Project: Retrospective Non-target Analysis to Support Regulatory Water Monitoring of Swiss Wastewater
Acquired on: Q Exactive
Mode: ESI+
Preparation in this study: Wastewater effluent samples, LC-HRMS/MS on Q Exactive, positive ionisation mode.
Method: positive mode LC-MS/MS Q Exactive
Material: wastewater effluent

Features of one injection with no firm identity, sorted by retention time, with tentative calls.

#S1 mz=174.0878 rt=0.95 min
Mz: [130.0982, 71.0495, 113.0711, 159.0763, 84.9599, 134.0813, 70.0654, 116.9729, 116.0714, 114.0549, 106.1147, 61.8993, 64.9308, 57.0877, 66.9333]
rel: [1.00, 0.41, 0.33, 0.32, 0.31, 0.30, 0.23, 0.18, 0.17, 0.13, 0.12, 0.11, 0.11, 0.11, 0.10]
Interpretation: Tentative composition C6H12N3O3+.
Fragment ions: 134.0813 C5H12NO3+; 130.0982 C5H12N3O+; 116.0714 C5H10NO2+; 114.0549 C5H8NO2+; 113.0711 C5H9N2O+; 71.0495 C4H7O+; 70.0654 C4H8N+
Structure candidates for C6H11N3O3 [M+H]+, most likely first: 2-oxoarginine, N=C(N)NCCCC(=O)C(=O)O 0.33; other 0.67

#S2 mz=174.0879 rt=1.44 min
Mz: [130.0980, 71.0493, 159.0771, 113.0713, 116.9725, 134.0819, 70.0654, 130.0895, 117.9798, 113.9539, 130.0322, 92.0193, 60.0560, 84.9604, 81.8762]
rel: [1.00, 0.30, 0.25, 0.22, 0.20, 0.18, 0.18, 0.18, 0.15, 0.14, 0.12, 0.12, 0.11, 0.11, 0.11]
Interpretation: Tentative composition C6H12N3O3+.
Fragment ions: 134.0819 C5H12NO3+; 130.0980 C5H12N3O+; 113.0713 C5H9N2O+; 71.0493 C4H7O+; 70.0654 C4H8N+
Structure candidates for C6H11N3O3 [M+H]+, most likely first: 2-oxoarginine, N=C(N)NCCCC(=O)C(=O)O 0.33; other 0.67

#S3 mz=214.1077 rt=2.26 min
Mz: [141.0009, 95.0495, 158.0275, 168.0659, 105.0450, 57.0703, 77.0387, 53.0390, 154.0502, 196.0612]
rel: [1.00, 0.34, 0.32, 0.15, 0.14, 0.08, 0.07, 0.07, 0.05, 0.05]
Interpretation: Losses from the precursor: C2H6O to 168.0659. Fragments with one fitting formula: 168.0659 C8H10NO3+, 154.0502 C7H8NO3+, 105.0450 C6H5N2+, 95.0495 C6H7O+, 77.0387 C6H5+, 57.0703 C4H9+, 53.0390 C4H5+.

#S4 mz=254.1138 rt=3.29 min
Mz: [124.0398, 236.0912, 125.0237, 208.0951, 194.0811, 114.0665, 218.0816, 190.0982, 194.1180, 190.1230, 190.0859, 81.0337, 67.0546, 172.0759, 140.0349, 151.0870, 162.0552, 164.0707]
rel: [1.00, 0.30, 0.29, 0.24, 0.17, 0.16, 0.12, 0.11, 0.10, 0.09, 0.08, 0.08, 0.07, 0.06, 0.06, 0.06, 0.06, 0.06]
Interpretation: Losses from the precursor: CH2O2 + H2O to 190.0982. Fragments with one fitting formula: 172.0759 C11H10NO+, 151.0870 C8H11N2O+, 140.0349 C6H6NO3+, 125.0237 C6H5O3+, 124.0398 C6H6NO2+, 114.0665 C4H8N3O+, 81.0337 C5H5O+, 67.0546 C5H7+.

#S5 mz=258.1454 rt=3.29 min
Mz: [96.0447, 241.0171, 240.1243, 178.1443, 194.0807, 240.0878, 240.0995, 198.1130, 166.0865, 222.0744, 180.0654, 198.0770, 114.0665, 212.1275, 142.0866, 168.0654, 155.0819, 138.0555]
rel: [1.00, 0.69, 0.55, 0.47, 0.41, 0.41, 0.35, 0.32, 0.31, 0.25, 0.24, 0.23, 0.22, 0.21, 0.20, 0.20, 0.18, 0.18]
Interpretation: Reads as inorganic or metal-containing ion. This scan alone may not settle the call.

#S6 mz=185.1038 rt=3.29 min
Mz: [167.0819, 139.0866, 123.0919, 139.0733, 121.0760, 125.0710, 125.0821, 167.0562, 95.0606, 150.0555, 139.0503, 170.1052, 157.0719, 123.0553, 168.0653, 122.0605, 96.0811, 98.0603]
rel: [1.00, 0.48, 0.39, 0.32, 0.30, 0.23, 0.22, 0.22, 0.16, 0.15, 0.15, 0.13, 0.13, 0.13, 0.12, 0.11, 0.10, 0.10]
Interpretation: Tentative composition C7H13N4O2+.

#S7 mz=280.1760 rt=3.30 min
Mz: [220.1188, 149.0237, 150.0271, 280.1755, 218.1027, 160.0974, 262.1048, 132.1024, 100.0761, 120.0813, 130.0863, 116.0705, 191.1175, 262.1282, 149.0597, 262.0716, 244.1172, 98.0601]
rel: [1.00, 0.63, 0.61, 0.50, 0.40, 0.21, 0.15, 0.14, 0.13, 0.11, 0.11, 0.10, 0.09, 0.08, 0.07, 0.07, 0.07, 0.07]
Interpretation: Fragments with one fitting formula: 160.0974 C7H14NO3+, 132.1024 C6H14NO2+, 130.0863 C6H12NO2+, 116.0705 C5H10NO2+, 100.0761 C5H10NO+.

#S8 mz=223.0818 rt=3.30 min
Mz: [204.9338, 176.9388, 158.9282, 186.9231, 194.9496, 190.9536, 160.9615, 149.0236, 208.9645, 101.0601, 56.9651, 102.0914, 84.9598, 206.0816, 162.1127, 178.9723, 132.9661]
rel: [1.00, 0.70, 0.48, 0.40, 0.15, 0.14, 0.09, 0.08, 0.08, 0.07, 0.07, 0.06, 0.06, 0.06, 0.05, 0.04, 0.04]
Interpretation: Reads as inorganic or metal-containing ion.
